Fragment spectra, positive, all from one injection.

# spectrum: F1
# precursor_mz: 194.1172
{96.044, 110} <C5H6NO+>
{106.065, 124} <C7H8N+>
{107.048, 124}
{108.045, 401} <C6H6NO+>
{110.023, 224} <C5H4NO2+>
{110.072, 110}
{112.041, 158}
{120.044, 234} <C7H6NO+>
{122.059, 223} <C7H8NO+>
{123.067, 90}
{133.052, 864} <C8H7NO+•>
{134.059, 999}
{135.045, 136}
{138.066, 417}
{146.059, 481} <C9H8NO+>
{147.068, 437} <C9H9NO+•>
{148.073, 147}
{151.066, 125}
{160.076, 408} <C10H10NO+>
{161.083, 226} <C10H11NO+•>
{176.107, 581} <C11H14NO+>
{194.118, 376} <C11H16NO2+ (precursor)>
$$$$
Ion C11H16NO2+, likely [M+H]+ of C11H15NO2; structure open. RT 5.3 min.

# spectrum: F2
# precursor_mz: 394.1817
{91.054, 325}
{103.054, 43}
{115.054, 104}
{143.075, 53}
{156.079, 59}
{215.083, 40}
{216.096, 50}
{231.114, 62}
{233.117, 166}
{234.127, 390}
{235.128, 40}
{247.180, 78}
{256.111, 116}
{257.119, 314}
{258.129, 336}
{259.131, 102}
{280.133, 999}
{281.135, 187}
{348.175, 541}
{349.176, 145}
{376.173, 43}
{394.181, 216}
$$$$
Losses from the precursor: CH2O2 to 348.175. Low-mass fragments fit 115.054 C9H7+, 91.054 C7H7+. Possible markers: 91.054 (benzyl or tropylium). RT 5.9 min.

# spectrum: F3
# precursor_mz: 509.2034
{263.081, 579} <C16H11N2O2+>
{264.083, 111}
{281.092, 507} <C16H13N2O3+>
{282.094, 103}
{283.096, 11}
{291.077, 273} <C17H11N2O3+>
{292.079, 51}
{309.087, 999} <C17H13N2O4+>
{310.090, 215}
{311.090, 11}
{344.139, 42} <C21H18N3O2+>
{345.143, 11}
{362.149, 997} <C21H20N3O3+>
{363.152, 267}
{364.155, 36}
{390.143, 35}
{391.147, 14}
{392.127, 11}
{491.195, 14}
{492.201, 10}
$$$$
Ion C26H29N4O7+, likely [M+H]+ of C26H28N4O7; structure open. RT 5.2 min.
Structure candidates for C26H28N4O7 [M+H]+, most likely first: CC(C)C(NC(=O)CN1C(=O)c2ccccc2N2C(=O)c3ccccc3C12)C(=O)NC(C(=O)O)C(C)O (in silico) 11% | CC(C)C(NC(=O)c1cc2c([nH]c3ccccc32)c(-c2ccc(CO)o2)n1)C(=O)NC(C(=O)O)C(C)O (in silico) 3% | none of these 86%

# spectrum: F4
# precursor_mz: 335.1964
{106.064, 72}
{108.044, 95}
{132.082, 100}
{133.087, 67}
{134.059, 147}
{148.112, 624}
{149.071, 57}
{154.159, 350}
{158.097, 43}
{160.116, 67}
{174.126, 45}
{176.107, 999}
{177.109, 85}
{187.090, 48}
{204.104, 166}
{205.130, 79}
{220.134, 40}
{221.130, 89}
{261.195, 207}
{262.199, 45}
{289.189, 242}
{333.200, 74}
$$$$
Candidate ion formulas, none certain: C18H27N2O4+ (score 0.70, explains 45%). Top candidate: [M+H]+ of C18H26N2O4. Under C18H27N2O4+: peaks explained: 220.134 C13H18NO2+, 176.107 C11H14NO+, 158.097 C11H12N+, 154.159 C10H20N+, 149.071 C8H9N2O+, 148.112 C10H14N+, 108.044 C6H6NO+, 106.064 C7H8N+. RT 6.0 min.

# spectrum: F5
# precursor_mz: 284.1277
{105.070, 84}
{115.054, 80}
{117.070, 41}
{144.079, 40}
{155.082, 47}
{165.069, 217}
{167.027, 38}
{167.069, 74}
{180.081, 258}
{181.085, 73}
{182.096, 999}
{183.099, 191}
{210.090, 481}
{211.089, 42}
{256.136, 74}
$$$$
Candidate ion formulas, none certain: C9H22N3O5S+ (score 0.44, explains 76%). Low-mass fragments fit 115.054 C9H7+, 105.070 C8H9+. RT 5.3 min.

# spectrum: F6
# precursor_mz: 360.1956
{115.055, 143} <C9H7+>
{129.067, 94}
{153.070, 140} <C12H9+>
{155.088, 361}
{156.082, 271}
{169.088, 108}
{182.095, 196}
{215.086, 217} <C17H11+>
{216.093, 466} <C17H12+•>
{231.116, 773} <C18H15+>
{256.112, 115} <C19H14N+>
{257.117, 347}
{258.128, 999} <C19H16N+>
{259.134, 226}
{260.142, 151}
{271.136, 117} <C20H17N+•>
{272.144, 260} <C20H18N+>
{286.120, 97}
{314.192, 428} <C23H24N+>
{315.190, 181}
{316.204, 286}
{360.196, 628} <C24H26NO2+ (precursor)>
$$$$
Ion C24H26NO2+, likely [M+H]+ of C24H25NO2; structure open. RT 5.7 min.

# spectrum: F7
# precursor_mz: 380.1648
{79.055, 50} <C6H7+>
{93.070, 9}
{103.054, 175} <C8H7+>
{104.061, 27}
{105.071, 23}
{107.050, 164} <C7H7O+>
{108.052, 14}
{121.063, 29}
{131.049, 126} <C9H7O+>
{149.058, 9}
{219.149, 22}
{232.112, 861} <C17H14N+>
{233.116, 178}
{244.110, 15}
{245.116, 11}
{277.112, 18}
{289.110, 36}
{380.165, 999} <C26H22NO2+ (precursor)>
$$$$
Ion C26H22NO2+, likely [M]+ of C26H22NO2; structure open. RT 5.3 min.
Structure candidates for C26H22NO2 [M]+, most likely first: O=C(O)C(Cc1ccccc1)[n+]1cc(-c2ccccc2)cc(-c2ccccc2)c1 (in silico) 7% | O=C(O)C(Cc1ccccc1)[n+]1c(-c2ccccc2)cccc1-c1ccccc1 (in silico) 5% | none of these 88%

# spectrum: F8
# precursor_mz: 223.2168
{110.085, 162}
{124.099, 192}
{135.091, 41}
{151.125, 56}
{153.139, 949} <C9H17N2+>
{154.139, 68}
{165.138, 87}
{167.157, 86}
{221.200, 67}
{223.216, 999} <C14H27N2+ (precursor)>
$$$$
Best ion formula, uncertain: C14H27N2+. This spectrum alone may not be enough to confirm it. RT 4.9 min.

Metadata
Source given for the study: food metagenome
MS platform: maXis
Extract: ethanol
Food description: aztec chocolate dome
Material: Milk_chocolate_candy_plain
Method: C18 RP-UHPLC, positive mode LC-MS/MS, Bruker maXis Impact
Study: GFOP - Food - Plate22 grain complex
